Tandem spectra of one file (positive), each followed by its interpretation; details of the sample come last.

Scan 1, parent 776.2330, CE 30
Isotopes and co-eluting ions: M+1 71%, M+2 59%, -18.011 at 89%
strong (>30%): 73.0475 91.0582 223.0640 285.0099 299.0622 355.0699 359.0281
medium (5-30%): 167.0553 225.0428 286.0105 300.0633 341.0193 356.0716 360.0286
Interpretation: Likely siloxane background ion. Retention time: 27.2 min.

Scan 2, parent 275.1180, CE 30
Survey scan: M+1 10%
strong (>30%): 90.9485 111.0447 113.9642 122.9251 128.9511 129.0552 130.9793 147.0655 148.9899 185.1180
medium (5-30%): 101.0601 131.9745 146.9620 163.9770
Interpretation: Likely iron adduct ion: FeC11H25NO3+. Retention time: 27.2 min.

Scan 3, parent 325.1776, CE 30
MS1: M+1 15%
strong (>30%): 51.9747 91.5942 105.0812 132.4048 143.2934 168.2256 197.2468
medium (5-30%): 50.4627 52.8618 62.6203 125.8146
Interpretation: Composition C16H30KO4+; not identified further. Another ion of the same compound would help confirm this. Much of the strong signal is not assigned to this ion. Retention time: 27.3 min.

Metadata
Species named by the depositors: Reticulitermes speratus
Mass spectrometer: Q Exactive
Sample: tissue: King food; isolate: KF_MT548; organism: Reticulitermes speratus
